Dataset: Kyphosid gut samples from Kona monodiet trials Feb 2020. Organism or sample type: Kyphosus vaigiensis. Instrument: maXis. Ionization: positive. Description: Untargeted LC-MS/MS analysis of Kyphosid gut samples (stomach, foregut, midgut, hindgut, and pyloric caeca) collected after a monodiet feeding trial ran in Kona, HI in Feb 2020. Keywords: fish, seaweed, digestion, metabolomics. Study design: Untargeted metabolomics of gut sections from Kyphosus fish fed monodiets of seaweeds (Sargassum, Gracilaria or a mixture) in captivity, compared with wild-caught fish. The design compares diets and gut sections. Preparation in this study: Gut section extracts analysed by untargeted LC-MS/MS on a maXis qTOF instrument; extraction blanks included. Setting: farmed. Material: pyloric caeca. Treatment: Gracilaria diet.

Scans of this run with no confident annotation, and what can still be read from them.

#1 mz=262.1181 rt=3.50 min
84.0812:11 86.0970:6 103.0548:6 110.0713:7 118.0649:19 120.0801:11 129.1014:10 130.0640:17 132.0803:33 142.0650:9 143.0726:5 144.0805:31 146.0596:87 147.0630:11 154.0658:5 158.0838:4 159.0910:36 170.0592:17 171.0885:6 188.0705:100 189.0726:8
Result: Likely Glycyl-tryptophan, NCC(=O)NC(Cc1c[nH]c2ccccc12)C(=O)O or a close isomer (C13H15N3O3, [M+H]+). Confidence 0.71.
Candidates for C13H15N3O3 [M+H]+, with the chance of each: Glycyl-tryptophan, NCC(=O)NC(Cc1c[nH]c2ccccc12)C(=O)O: 71%; not listed: 29%
Assigned peaks: 84.0812 = C5H10N+ (loss of C8H6N2O3); 86.0970 = C5H12N+ (loss of C8H4N2O3); 103.0548 = C8H7+ (loss of C5H9N3O3); 110.0713 = C5H8N3+ (loss of C8H8O3); 118.0649 = C8H8N+ (loss of C5H8N2O3); 120.0801 = C8H10N+ (loss of C5H6N2O3); 132.0803 = C9H10N+ (loss of C4H6N2O3); 142.0650 = C10H8N+ (loss of C3H8N2O3); 144.0805 = C10H10N+ (loss of C3H6N2O3); 146.0596 = C9H8NO+ (loss of C4H8N2O2); 154.0658 = C11H8N+ (loss of C2H8N2O3); 159.0910 = C10H11N2+ (loss of C3H5NO3); 170.0592 = C11H8NO+ (loss of C2H8N2O2); 188.0705 = C11H10NO2+ (loss of C2H6N2O)

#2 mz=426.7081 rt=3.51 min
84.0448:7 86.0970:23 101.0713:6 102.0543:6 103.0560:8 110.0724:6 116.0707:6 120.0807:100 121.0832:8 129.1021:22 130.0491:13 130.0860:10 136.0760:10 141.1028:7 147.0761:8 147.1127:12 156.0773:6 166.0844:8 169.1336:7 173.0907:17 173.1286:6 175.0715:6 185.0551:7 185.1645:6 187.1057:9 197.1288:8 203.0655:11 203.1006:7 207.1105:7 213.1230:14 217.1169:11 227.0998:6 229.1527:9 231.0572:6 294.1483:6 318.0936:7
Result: Fragments with one fitting formula: 173.1286 C8H17N2O2+, 169.1336 C9H17N2O+, 147.1127 C6H15N2O2+, 147.0761 C5H11N2O3+, 141.1028 C7H13N2O+, 136.0760 C8H10NO+, 130.0860 C6H12NO2+, 129.1021 C6H13N2O+, 120.0807 C8H10N+, 116.0707 C5H10NO2+, 101.0713 C4H9N2O+, 86.0970 C5H12N+, 84.0448 C4H6NO+. No confident formula. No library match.

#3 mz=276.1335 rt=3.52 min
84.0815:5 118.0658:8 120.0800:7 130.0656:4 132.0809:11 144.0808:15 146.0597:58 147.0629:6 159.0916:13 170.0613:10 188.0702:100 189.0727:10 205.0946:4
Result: Likely Alanyl-tryptophan, CC(N)C(=O)NC(Cc1c[nH]c2ccccc12)C(=O)O or a close isomer (C14H17N3O3, [M+H]+). Confidence 0.71.
Candidates for C14H17N3O3 [M+H]+, with the chance of each: Alanyl-tryptophan, CC(N)C(=O)NC(Cc1c[nH]c2ccccc12)C(=O)O: 71%; not listed: 29%
Assigned peaks: 84.0815 = C5H10N+ (loss of C9H8N2O3); 118.0658 = C8H8N+ (loss of C6H10N2O3); 120.0800 = C8H10N+ (loss of C6H8N2O3); 130.0656 = C9H8N+ (loss of C5H10N2O3); 132.0809 = C9H10N+ (loss of C5H8N2O3); 144.0808 = C10H10N+ (loss of C4H8N2O3); 146.0597 = C9H8NO+ (loss of C5H10N2O2); 159.0916 = C10H11N2+ (loss of C4H7NO3); 188.0702 = C11H10NO2+ (loss of C3H8N2O)

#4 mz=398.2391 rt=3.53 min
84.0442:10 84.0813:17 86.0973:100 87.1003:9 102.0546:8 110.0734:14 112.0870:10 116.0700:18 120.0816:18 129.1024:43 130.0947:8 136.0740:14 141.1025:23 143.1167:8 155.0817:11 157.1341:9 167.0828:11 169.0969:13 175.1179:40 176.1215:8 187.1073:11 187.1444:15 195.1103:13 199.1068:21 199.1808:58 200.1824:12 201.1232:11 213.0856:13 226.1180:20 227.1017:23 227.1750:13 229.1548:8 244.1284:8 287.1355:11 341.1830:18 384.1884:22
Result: Fragments with one fitting formula: 169.0969 C8H13N2O2+, 157.1341 C8H17N2O+, 155.0817 C7H11N2O2+, 141.1025 C7H13N2O+, 129.1024 C6H13N2O+, 112.0870 C5H10N3+, 102.0546 C4H8NO2+, 84.0813 C5H10N+, 84.0442 C4H6NO+. No confident formula. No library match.

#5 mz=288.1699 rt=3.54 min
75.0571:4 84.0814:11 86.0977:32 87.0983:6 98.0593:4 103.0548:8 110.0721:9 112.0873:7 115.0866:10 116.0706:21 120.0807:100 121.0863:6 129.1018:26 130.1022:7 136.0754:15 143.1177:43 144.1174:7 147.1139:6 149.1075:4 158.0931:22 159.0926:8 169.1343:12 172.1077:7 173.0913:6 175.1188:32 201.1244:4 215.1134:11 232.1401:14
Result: Fragments with one fitting formula: 172.1077 C7H14N3O2+, 143.1177 C7H15N2O+, 136.0754 C8H10NO+, 120.0807 C8H10N+, 116.0706 C5H10NO2+, 115.0866 C5H11N2O+, 112.0873 C5H10N3+, 103.0548 C8H7+, 84.0814 C5H10N+. No confident formula. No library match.

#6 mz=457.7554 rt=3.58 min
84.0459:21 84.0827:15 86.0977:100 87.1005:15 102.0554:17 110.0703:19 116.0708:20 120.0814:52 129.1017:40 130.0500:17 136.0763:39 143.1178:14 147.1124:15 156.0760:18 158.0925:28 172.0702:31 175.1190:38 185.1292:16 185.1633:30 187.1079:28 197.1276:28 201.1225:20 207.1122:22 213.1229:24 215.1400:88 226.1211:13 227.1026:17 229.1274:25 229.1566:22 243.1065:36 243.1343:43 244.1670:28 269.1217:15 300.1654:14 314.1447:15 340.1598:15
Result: Fragments with one fitting formula: 158.0925 C6H12N3O2+, 147.1124 C6H15N2O2+, 143.1178 C7H15N2O+, 136.0763 C8H10NO+, 130.0500 C5H8NO3+, 120.0814 C8H10N+, 116.0708 C5H10NO2+, 102.0554 C4H8NO2+. No confident formula. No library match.

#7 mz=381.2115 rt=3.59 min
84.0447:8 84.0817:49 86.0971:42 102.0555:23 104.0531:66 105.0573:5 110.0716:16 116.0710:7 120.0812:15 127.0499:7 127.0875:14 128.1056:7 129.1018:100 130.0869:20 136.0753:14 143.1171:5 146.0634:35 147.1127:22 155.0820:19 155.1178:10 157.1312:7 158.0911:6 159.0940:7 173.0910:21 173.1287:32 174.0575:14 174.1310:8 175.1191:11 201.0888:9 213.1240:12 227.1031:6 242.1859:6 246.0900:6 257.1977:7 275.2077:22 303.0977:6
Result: Likely formula C16H30N4O5 ([M+Na]+, ion C16H30N4NaO5+). This ion alone may not settle the call. Confidence 0.70.
Assigned peaks: 84.0447 = C4H6NO+; 84.0817 = C5H10N+; 86.0971 = C5H12N+; 102.0555 = C4H8NO2+; 110.0716 = C5H8N3+; 116.0710 = C5H10NO2+; 120.0812 = C8H10N+; 127.0499 = C5H7N2O2+; 127.0875 = C6H11N2O+; 129.1018 = C6H13N2O+; 130.0869 = C6H12NO2+; 136.0753 = C8H10NO+; 143.1171 = C7H15N2O+; 147.1127 = C6H15N2O2+; 155.0820 = C7H11N2O2+; 155.1178 = C8H15N2O+; 173.1287 = C8H17N2O2+; 175.1191 = C6H15N4O2+; 201.0888 = C11H14NaO2+ (loss of C5H16N4O3); 213.1240 = C10H17N2O3+ (loss of C6H13N2NaO2); 227.1031 = C10H15N2O4+ (loss of C6H15N2NaO); 242.1859 = C12H24N3O2+ (loss of C4H6NNaO3); 257.1977 = C12H25N4O2+ (loss of C4H5NaO3); 275.2077 = C12H27N4O3+ (loss of C4H3NaO2)

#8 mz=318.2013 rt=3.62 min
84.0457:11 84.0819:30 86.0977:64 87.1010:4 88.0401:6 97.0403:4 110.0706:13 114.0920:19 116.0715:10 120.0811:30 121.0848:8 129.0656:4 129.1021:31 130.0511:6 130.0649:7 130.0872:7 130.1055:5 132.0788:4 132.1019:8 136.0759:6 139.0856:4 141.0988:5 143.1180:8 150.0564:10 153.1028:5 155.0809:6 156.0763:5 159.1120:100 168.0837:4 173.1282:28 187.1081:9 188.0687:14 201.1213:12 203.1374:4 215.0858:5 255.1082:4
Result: Likely formula C14H27N3O5 ([M+H]+, ion C14H28N3O5+). This scan alone may not settle the call. Confidence 0.90.
Candidates for C14H27N3O5 [M+H]+, with the chance of each: Ser-Ile-Val, CCC(C)C(NC(=O)C(N)CO)C(=O)NC(C(=O)O)C(C)C: 6%; Ser-Leu-Val, CC(C)CC(NC(=O)C(N)CO)C(=O)NC(C(=O)O)C(C)C: 5%; Leu-Ser-Val, CC(C)CC(N)C(=O)NC(CO)C(=O)NC(C(=O)O)C(C)C: 3%; not listed: 86%
Assigned peaks: 88.0401 = C3H6NO2+; 97.0403 = C4H5N2O+; 110.0706 = C5H8N3+; 114.0920 = C6H12NO+; 116.0715 = C5H10NO2+; 120.0811 = C8H10N+ (loss of C6H18N2O5); 129.0656 = C5H9N2O2+ (loss of C9H19NO3); 129.1021 = C6H13N2O+ (loss of C8H15NO4); 130.0649 = C9H8N+ (loss of C5H20N2O5); 130.0872 = C6H12NO2+ (loss of C8H16N2O3); 132.1019 = C6H14NO2+ (loss of C8H14N2O3); 136.0759 = C8H10NO+ (loss of C6H18N2O4); 143.1180 = C7H15N2O+ (loss of C7H13NO4); 153.1028 = C8H13N2O+ (loss of C6H15NO4); 155.0809 = C7H11N2O2+ (loss of C7H17NO3); 156.0763 = C6H10N3O2+ (loss of C8H18O3); 159.1120 = C7H15N2O2+ (loss of C7H13NO3); 173.1282 = C8H17N2O2+ (loss of C6H11NO3); 187.1081 = C8H15N2O3+ (loss of C6H13NO2)

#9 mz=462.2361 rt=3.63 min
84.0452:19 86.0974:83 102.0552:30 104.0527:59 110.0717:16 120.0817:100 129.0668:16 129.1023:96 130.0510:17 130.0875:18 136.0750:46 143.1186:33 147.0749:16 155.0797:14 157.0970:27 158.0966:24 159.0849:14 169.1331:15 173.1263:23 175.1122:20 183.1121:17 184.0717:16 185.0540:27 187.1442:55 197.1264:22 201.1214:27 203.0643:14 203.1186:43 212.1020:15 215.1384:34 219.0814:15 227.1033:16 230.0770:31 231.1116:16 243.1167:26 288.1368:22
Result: Fragments with one fitting formula: 158.0966 C11H12N+, 157.0970 C7H13N2O2+, 143.1186 C7H15N2O+, 129.1023 C6H13N2O+, 110.0717 C5H8N3+, 102.0552 C4H8NO2+. No confident formula. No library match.

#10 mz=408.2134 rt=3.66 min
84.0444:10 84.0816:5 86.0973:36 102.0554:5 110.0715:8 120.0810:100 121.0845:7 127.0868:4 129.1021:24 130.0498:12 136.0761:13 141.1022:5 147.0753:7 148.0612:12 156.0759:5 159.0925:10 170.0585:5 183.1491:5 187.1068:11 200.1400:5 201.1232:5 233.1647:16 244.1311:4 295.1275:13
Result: [M+H]+ of C20H29N3O6; a weak lead is Leu-Phe-Glu, CC(C)CC(N)C(=O)NC(Cc1ccccc1)C(=O)NC(CCC(=O)O)C(=O)O or something close to it. Confidence 0.51.
Candidates for C20H29N3O6 [M+H]+, with the chance of each: Ile-Phe-Glu, CCC(C)C(N)C(=O)NC(Cc1ccccc1)C(=O)NC(CCC(=O)O)C(=O)O: 17%; Leu-Phe-Glu, CC(C)CC(N)C(=O)NC(Cc1ccccc1)C(=O)NC(CCC(=O)O)C(=O)O: 12%; not listed: 71%
Assigned peaks: 84.0444 = C4H6NO+; 84.0816 = C5H10N+; 86.0973 = C5H12N+; 102.0554 = C4H8NO2+; 110.0715 = C5H8N3+; 120.0810 = C8H10N+; 127.0868 = C6H11N2O+; 129.1021 = C6H13N2O+; 130.0498 = C5H8NO3+; 136.0761 = C8H10NO+; 141.1022 = C7H13N2O+; 148.0612 = C5H10NO4+; 156.0759 = C6H10N3O2+; 159.0925 = C10H11N2+; 183.1491 = C10H19N2O+; 200.1400 = C9H18N3O2+; 201.1232 = C9H17N2O3+; 233.1647 = C14H21N2O+ (loss of C6H9NO5)

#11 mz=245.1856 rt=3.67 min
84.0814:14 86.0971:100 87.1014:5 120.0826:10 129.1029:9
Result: Likely H-Ile-Leu-OH, CCC(C)C(N)C(=O)NC(CC(C)C)C(=O)O or a close isomer (C12H24N2O3, [M+H]+). Confidence 0.79.
Candidates for C12H24N2O3 [M+H]+, with the chance of each: Leucylleucine, CC(C)CC(N)C(=O)NC(CC(C)C)C(=O)O: 30%; H-Leu-Ile-OH, CCC(C)C(NC(=O)C(N)CC(C)C)C(=O)O: 8%; H-Ile-Leu-OH, CCC(C)C(N)C(=O)NC(CC(C)C)C(=O)O: 6%; Isoleucylisoleucine, CCC(C)C(N)C(=O)NC(C(=O)O)C(C)CC: 4%; not listed: 52%
Assigned peaks: 84.0814 = C5H10N+ (loss of C7H15NO3); 86.0971 = C5H12N+ (loss of C7H13NO3); 129.1029 = C6H13N2O+ (loss of C6H12O2)

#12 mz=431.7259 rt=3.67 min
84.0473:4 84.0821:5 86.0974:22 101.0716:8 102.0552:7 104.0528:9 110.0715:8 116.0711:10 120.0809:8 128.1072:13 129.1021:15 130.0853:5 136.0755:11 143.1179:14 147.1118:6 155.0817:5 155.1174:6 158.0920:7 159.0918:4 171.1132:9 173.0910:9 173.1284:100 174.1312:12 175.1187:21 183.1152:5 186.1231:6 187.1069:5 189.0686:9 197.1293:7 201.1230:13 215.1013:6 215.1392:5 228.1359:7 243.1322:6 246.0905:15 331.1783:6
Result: Fragments with one fitting formula: 173.1284 C8H17N2O2+, 171.1132 C8H15N2O2+, 158.0920 C6H12N3O2+, 143.1179 C7H15N2O+, 136.0755 C8H10NO+, 129.1021 C6H13N2O+, 128.1072 C7H14NO+, 120.0809 C8H10N+, 116.0711 C5H10NO2+, 110.0715 C5H8N3+, 102.0552 C4H8NO2+, 101.0716 C4H9N2O+. No confident formula. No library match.

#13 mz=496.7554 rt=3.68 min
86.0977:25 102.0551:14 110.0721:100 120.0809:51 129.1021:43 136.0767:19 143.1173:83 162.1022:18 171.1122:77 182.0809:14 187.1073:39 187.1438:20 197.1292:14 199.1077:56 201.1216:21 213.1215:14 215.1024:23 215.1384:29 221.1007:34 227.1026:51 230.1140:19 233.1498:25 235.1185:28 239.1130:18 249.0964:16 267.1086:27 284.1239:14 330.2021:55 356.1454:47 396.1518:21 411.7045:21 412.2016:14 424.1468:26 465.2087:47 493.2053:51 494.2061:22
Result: Fragments with one fitting formula: 162.1022 C9H12N3+, 129.1021 C6H13N2O+, 120.0809 C8H10N+, 102.0551 C4H8NO2+. No confident formula. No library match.

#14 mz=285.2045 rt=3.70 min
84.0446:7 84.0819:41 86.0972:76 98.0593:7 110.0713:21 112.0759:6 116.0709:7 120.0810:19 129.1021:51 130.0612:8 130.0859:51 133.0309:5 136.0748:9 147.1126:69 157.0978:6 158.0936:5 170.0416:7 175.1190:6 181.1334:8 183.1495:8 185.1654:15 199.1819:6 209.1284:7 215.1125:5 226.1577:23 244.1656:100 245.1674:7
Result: Fragments with one fitting formula: 120.0810 C8H10N+, 110.0713 C5H8N3+, 84.0446 C4H6NO+. No confident formula. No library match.

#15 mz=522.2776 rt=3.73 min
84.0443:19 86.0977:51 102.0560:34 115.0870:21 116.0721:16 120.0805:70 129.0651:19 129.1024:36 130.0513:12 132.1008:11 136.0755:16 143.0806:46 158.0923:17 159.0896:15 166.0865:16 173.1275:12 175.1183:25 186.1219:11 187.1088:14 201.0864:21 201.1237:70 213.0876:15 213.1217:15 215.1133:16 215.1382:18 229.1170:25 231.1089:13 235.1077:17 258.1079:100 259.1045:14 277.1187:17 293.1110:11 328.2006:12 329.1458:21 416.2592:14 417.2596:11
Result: Fragments with one fitting formula: 166.0865 C9H12NO2+, 158.0923 C6H12N3O2+, 136.0755 C8H10NO+, 129.1024 C6H13N2O+, 120.0805 C8H10N+, 115.0870 C5H11N2O+, 84.0443 C4H6NO+. No confident formula. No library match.
